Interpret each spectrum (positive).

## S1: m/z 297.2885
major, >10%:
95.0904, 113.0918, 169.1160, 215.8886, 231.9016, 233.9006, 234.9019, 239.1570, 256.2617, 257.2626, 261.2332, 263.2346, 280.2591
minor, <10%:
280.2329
Ion formula probably C18H37N2O+. A better scan would help confirm this. Much of the strong signal is not assigned to this ion. Elutes at 7.1 min.

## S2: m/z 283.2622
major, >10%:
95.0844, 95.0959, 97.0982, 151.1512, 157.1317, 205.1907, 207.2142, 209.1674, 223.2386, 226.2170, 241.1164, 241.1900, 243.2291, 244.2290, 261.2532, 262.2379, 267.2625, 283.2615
Ion formula C18H35O2+; adduct and structure open. A better scan would help confirm this. Much of the strong signal is not assigned to this ion. Elutes at 7.1 min.

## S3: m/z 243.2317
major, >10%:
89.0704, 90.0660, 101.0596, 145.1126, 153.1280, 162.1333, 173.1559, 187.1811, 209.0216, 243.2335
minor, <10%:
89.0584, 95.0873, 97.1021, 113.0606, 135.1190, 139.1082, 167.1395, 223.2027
Ion formula probably C15H31O2+. Elutes at 7.1 min.

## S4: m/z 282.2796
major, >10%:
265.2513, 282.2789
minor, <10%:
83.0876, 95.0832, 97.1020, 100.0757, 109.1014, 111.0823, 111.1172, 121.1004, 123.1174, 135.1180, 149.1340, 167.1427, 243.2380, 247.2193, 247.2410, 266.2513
A weak lead: FA 18:1 amide, C18H35NO, [M+H]+. Elutes at 7.2 min.
Peak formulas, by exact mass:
97.1020 = C7H13+ (loss of C11H23NO)
100.0757 = C5H10NO+ (loss of C13H26)
109.1014 = C8H13+ (loss of C10H23NO)
111.1172 = C8H15+ (loss of C10H21NO)
121.1004 = C9H13+ (loss of C9H23NO)
123.1174 = C9H15+ (loss of C9H21NO)
167.1427 = C11H19O+ (loss of C7H17N)
247.2410 = C18H31+ (loss of H2O + NH3)
265.2513 = C18H33O+ (loss of NH3)
282.2789 = C18H36NO+ precursor

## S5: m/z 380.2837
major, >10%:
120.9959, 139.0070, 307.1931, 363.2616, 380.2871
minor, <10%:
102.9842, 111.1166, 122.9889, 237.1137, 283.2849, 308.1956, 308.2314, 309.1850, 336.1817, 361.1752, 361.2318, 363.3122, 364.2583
Ion formula probably C19H42NO4S+. This ion alone may not settle the call. Elutes at 7.3 min.
Peak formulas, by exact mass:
102.9842 = C3H3O2S+
111.1166 = C8H15+
120.9959 = C3H5O3S+
237.1137 = C10H21O4S+ (loss of C9H21N)
307.1931 = C15H31O4S+ (loss of C4H11N)
380.2871 = C19H42NO4S+ precursor

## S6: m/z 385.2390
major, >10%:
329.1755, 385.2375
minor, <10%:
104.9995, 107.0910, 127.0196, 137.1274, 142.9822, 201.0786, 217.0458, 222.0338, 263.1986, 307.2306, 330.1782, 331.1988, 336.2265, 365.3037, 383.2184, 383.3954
Ion formula probably C24H33O4+. A better scan would help confirm this. Elutes at 7.3 min.
Peak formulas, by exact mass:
263.1986 = C17H27O2+ (loss of C7H6O2)
329.1755 = C20H25O4+ (loss of C4H8)
385.2375 = C24H33O4+ precursor

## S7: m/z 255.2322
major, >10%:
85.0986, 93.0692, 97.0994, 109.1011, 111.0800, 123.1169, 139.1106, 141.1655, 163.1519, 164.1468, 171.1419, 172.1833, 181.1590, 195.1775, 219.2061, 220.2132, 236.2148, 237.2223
Likely formula C16H30O2 ([M+H]+, ion C16H31O2+). Much of the strong signal is not assigned to this ion. Elutes at 7.3 min.

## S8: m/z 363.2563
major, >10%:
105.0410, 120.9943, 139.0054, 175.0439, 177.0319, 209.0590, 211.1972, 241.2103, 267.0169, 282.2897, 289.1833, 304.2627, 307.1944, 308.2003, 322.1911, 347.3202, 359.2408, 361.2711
Likely formula C19H38O4S ([M+H]+, ion C19H39O4S+). A better scan would help confirm this. Elutes at 7.3 min.
Peak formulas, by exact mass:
120.9943 = C3H5O3S+
139.0054 = C3H7O4S+
289.1833 = C15H29O3S+ (loss of C4H10O)
307.1944 = C15H31O4S+ (loss of C4H8)

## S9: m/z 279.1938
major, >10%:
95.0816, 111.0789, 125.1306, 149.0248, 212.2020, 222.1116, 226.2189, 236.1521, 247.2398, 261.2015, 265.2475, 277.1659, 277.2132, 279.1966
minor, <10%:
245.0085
Ion formula probably C17H27O3+. The call may need more than this one scan. Much of the strong signal is not assigned to this ion. Elutes at 7.3 min.

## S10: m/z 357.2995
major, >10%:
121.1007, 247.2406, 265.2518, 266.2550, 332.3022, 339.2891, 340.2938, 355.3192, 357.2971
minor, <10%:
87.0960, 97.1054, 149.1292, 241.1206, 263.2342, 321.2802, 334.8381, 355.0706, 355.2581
Likely formula C21H40O4 ([M+H]+, ion C21H41O4+). Elutes at 7.3 min.
Peak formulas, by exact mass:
121.1007 = C9H13+
247.2406 = C18H31+ (loss of C3H10O4)
265.2518 = C18H33O+ (loss of C3H8O3)
321.2802 = C21H37O2+ (loss of 2 H2O)
339.2891 = C21H39O3+ (loss of H2O)
357.2971 = C21H41O4+ precursor

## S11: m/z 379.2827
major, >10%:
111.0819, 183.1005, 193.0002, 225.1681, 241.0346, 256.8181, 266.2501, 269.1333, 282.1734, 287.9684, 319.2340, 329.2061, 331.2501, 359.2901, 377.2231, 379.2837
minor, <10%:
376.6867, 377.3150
Ion formula C21H40NaO4+; adduct and structure open. This ion alone may not settle the call. Much of the strong signal is not assigned to this ion. Elutes at 7.3 min.

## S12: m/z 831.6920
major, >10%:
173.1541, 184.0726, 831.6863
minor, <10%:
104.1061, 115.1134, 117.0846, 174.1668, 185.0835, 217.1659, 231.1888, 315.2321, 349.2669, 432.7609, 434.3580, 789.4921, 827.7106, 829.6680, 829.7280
Likely formula C47H95N2O7P ([M+H]+, ion C47H96N2O7P+). A better scan would help confirm this. Elutes at 7.4 min.
Peak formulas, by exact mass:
173.1541 = C10H21O2+
184.0726 = C5H15NO4P+
831.6863 = C47H96N2O7P+ precursor

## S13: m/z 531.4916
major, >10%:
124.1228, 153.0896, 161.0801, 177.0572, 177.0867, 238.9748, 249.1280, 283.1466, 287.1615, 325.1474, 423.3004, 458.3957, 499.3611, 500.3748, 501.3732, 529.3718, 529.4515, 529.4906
Ion formula probably C34H63N2O2+. A better scan would help confirm this. Elutes at 7.4 min.

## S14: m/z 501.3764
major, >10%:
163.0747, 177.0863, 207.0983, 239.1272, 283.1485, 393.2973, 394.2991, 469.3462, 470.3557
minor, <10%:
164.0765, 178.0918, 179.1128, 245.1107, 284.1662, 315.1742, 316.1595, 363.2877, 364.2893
Ion formula probably C24H49N6O5+. Elutes at 7.4 min.
Peak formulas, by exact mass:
163.0747 = C10H11O2+
177.0863 = C6H13N2O4+
179.1128 = C5H15N4O3+
239.1272 = C13H19O4+
316.1595 = C12H22N5O5+ (loss of C12H27N)
364.2893 = C16H38N5O4+ (loss of C8H11NO)
393.2973 = C22H39N3O3+•
469.3462 = C23H45N6O4+ (loss of CH4O)
470.3557 = C23H46N6O4+•

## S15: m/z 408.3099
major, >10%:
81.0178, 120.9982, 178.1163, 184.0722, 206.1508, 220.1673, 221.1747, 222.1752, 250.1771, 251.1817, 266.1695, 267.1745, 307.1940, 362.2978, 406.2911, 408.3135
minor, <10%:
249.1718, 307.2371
Ion formula probably C24H42NO4+. A better scan would help confirm this. Much of the strong signal is not assigned to this ion. Elutes at 7.5 min.

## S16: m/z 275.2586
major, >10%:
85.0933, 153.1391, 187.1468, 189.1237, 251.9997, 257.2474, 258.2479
Ion formula probably C16H35O3+. May be an in-source fragment. Elutes at 7.5 min.

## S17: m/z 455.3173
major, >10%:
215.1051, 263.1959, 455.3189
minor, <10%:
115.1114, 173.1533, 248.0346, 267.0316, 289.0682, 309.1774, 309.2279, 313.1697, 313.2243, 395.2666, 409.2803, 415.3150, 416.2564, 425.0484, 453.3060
Ion formula probably C29H43O4+. A better scan would help confirm this. Elutes at 7.6 min.

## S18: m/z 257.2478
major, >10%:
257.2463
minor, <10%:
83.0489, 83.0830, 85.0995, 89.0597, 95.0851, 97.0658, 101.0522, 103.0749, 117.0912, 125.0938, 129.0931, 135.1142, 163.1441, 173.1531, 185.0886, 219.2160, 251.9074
Ion formula C16H33O2+; adduct and structure open. May be an in-source fragment. Elutes at 7.6 min.

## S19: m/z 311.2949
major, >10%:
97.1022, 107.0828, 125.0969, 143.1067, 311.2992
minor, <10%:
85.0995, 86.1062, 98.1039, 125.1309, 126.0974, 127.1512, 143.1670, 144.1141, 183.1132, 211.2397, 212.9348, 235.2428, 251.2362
Likely formula C20H38O2 ([M+H]+, ion C20H39O2+). Elutes at 7.6 min.
Peak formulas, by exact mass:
97.1022 = C7H13+
125.0969 = C8H13O+ (loss of C12H26O)
143.1067 = C8H15O2+ (loss of C12H24)
235.2428 = C17H31+ (loss of C3H8O2)
251.2362 = C17H31O+ (loss of C3H8O)
Candidates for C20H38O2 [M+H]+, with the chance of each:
CCCCCCCCCCCCOC(=O)C1C(C)(C)C1(C)C (in silico) (0.07)
dodecyl 2-methylhept-2-enoate, CCCCC=C(C)C(=O)OCCCCCCCCCCCC (0.03)
something else (0.90)

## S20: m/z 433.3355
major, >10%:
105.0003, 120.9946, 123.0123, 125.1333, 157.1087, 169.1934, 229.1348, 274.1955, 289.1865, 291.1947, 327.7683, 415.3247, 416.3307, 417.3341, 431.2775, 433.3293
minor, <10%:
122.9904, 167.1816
Candidate ion formulas, none certain: C24H49O4S+ (45% of fragment height). Mass differences fit H2O to 415.3247. Fragments with one fitting formula: 125.1333 C9H17+. Elutes at 7.6 min.

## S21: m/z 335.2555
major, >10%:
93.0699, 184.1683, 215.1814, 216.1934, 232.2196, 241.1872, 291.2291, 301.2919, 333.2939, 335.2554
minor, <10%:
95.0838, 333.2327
Ion formula probably C19H36NaO3+. This ion alone may not settle the call. Elutes at 7.6 min.

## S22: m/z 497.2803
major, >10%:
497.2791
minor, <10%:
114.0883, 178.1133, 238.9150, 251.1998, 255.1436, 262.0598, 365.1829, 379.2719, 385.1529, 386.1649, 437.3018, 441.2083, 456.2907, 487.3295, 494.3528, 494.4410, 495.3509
Ion formula probably C28H43NaO4P+. This ion alone may not settle the call. Elutes at 7.6 min.

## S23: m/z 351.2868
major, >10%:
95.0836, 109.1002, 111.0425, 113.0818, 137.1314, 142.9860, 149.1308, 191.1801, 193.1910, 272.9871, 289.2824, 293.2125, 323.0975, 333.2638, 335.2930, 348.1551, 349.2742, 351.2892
Ion formula probably C20H40NaO3+. This ion alone may not settle the call. Elutes at 7.6 min.

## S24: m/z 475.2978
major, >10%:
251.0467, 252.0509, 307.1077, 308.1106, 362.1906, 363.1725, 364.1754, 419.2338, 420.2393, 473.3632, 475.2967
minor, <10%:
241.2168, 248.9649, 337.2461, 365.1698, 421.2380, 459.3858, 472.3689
Likely formula C28H43O4P ([M+H]+, ion C28H44O4P+). Class: Organic phosphoric acids and derivatives. Elutes at 7.6 min.
Peak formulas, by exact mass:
251.0467 = C12H12O4P+
307.1077 = C16H20O4P+ (loss of C12H24)
363.1725 = C20H28O4P+ (loss of C8H16)
419.2338 = C24H36O4P+ (loss of C4H8)
475.2967 = C28H44O4P+ precursor
Candidates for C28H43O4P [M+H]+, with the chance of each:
bis(2,4-ditert-butylphenyl) hydrogen phosphate, CC(C)(C)c1ccc(OP(=O)(O)Oc2ccc(C(C)(C)C)cc2C(C)(C)C)c(C(C)(C)C)c1 (0.30)
bis(2,6-ditert-butylphenyl) hydrogen phosphate, CC(C)(C)c1cccc(C(C)(C)C)c1OP(=O)(O)Oc1c(C(C)(C)C)cccc1C(C)(C)C (0.07)
CC(C)(C)CC(C)(C)c1ccc(OP(=O)(O)Oc2ccc(C(C)(C)CC(C)(C)C)cc2)cc1 (0.04)
bis(3,5-ditert-butylphenyl) hydrogen phosphate, CC(C)(C)c1cc(OP(=O)(O)Oc2cc(C(C)(C)C)cc(C(C)(C)C)c2)cc(C(C)(C)C)c1 (0.03)
something else (0.56)

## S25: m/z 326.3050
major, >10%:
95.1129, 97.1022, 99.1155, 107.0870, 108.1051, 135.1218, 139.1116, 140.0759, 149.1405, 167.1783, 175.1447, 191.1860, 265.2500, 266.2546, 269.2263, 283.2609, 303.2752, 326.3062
Ion formula C20H40NO2+; adduct and structure open. Elutes at 7.6 min.

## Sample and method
Sample origin: Homo sapiens
Mass spectrometer: maXis
Preparation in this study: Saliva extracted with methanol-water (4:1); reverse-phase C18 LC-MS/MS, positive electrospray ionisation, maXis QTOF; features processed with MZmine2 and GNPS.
Method: C18 reverse phase, ESI positive, maXis
Dentition stage: Mixed
Extract: methanol-water (4:1)
Material: saliva
Clinical group: severe dental caries
Project: Children Saliva
